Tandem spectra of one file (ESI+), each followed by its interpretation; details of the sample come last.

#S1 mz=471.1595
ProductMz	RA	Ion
471.160	100	C20H32KO10+ precursor
277.084	50	C13H18KO4+
232.990	17
373.102	9
195.035	9
59.062	6
261.119	6
176.875	3
261.100	2
273.947	2
453.130	2
410.961	2
176.886	2
389.176	2
Ion formula probably C20H32KO10+. Another ion of the same compound would help confirm this. Estimated probability 0.52. RT 0.5 min.

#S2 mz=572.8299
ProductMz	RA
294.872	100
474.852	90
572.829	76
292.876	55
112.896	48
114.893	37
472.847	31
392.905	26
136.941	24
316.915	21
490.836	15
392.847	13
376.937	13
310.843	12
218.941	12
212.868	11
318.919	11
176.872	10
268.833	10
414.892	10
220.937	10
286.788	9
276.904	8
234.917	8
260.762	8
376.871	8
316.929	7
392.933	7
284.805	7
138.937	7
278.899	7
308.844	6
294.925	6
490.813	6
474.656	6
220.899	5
Likely inorganic or metal-containing ion. Estimated probability 0.80. RT 0.4 min.

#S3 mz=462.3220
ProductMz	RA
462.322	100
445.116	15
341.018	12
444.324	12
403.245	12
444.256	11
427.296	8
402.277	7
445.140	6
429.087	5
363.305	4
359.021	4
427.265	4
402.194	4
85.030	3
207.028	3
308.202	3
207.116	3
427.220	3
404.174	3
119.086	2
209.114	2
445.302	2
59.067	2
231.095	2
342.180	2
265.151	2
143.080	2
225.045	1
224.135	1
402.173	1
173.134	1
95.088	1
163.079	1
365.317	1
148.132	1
Low-mass fragments fit 173.134 C13H17+, 148.132 C7H18NO2+, 119.086 C9H11+, 85.030 C4H5O2+. RT 0.9 min.

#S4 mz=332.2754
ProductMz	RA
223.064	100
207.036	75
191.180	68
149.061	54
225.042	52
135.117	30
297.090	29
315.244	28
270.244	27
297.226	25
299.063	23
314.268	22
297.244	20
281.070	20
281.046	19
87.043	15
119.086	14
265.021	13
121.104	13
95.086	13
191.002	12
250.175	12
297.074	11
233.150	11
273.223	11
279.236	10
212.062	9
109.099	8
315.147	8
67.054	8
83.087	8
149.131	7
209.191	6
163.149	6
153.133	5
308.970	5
Likely siloxane background ion. Estimated probability 0.95. RT 0.9 min.

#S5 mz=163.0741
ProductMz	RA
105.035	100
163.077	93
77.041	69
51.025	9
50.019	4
Ion formula probably C10H11O2+. May be an in-source fragment. Some main peaks are unassigned, so the spectrum may be mixed. RT 0.5 min.

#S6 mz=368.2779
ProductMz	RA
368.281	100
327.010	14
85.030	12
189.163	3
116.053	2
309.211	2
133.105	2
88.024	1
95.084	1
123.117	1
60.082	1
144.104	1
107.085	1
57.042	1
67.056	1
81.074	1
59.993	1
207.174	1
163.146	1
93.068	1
Composition C21H38NO4+; not identified further. RT 0.6 min.

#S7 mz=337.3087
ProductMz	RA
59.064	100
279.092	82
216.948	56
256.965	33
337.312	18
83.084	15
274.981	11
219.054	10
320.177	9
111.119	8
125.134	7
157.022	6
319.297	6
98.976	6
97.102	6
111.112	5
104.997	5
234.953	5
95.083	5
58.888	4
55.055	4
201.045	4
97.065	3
Low-mass fragments fit 125.134 C9H17+, 97.102 C7H13+. RT 1.3 min.

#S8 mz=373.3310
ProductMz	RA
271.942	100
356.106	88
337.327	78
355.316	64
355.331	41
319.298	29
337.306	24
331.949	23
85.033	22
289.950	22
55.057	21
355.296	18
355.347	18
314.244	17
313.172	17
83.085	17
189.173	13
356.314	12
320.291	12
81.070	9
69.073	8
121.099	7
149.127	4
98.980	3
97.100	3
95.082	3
Ion formula probably C22H45O4+. Another ion of the same compound would help confirm this. RT 1.3 min.

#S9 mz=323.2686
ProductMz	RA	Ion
323.268	100	C19H35N2O2+ precursor
250.181	33	C15H24NO2+
306.216	16
123.117	13	C9H15+
184.135	7
262.980	4
222.196	3
81.071	3	C6H9+
96.924	2
306.249	2
241.095	2
55.055	2	C4H7+
84.080	1
121.106	1
110.060	1
C19H35N2O2+; most likely C19H34N2O2 as [M+H]+. No structure assigned. Estimated probability 0.90. RT 0.5 min.
Candidates for C19H34N2O2 [M+H]+, with the chance of each: CCC(C)Cc1c(C)c(O)n(C2CC(C)(C)NC(C)(C)C2)c1O: 26%; CCCCCCC1CC(=O)N(C2CC(C)(C)NC(C)(C)C2)C1=O (in silico): 13%; CCC(C)C1C(=O)N(C2CC(C)(C)NC(C)(C)C2)C(=O)C1(C)C: 4%; none of these: 57%

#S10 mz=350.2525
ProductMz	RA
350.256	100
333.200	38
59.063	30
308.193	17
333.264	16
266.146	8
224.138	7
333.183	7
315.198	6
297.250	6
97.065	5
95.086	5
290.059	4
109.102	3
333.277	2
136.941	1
Low-mass fragments fit 109.102 C8H13+, 95.086 C7H11+. RT 0.5 min.

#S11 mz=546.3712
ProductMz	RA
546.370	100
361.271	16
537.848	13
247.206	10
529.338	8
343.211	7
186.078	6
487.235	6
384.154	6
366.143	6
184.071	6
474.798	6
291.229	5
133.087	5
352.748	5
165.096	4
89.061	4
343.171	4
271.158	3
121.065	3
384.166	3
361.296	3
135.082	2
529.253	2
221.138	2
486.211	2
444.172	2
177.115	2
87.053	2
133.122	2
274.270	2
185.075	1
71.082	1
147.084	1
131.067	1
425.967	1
Low-mass fragments fit 133.122 C7H17O2+, 89.061 C4H9O2+. Possible markers: 89.061 (polyethylene glycol unit). RT 1.1 min.

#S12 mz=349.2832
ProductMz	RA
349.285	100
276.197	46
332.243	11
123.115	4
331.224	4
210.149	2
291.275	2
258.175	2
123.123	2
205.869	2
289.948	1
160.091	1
Formula candidates: C21H37N2O2+ 0.20. RT 0.8 min.

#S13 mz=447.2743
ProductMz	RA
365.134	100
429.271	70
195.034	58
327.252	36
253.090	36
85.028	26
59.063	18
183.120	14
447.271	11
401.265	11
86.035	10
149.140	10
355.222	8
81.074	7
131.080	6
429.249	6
Low-mass fragments fit 149.140 C5H17N4O+, 85.028 C4H5O2+. RT 1.0 min.

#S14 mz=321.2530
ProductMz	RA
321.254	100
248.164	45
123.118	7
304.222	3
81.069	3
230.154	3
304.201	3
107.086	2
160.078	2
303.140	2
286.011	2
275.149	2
Low-mass fragments fit 107.086 C8H11+. Formula candidates: C19H33N2O2+ 0.10. RT 0.5 min.

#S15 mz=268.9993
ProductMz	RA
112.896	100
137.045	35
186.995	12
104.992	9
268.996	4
Reads as salt cluster ion (C6H9O6Na4+). Estimated probability 0.89. RT 0.4 min.

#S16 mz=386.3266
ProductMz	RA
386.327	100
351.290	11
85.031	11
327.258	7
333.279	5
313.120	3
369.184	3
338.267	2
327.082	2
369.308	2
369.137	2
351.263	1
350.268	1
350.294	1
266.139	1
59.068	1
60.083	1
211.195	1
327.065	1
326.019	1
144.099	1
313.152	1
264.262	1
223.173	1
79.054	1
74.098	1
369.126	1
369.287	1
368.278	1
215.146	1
Mass differences fit H2O + NH3 to 351.290, C3H9N to 327.258. Low-mass fragments fit 79.054 C6H7+, 74.098 C4H12N+. RT 1.1 min.

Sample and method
Organism: Mus musculus
Genotype: db/db diabetic
Method: positive ion mode
Material: Sciatic Nerve
Health: diabetic
Data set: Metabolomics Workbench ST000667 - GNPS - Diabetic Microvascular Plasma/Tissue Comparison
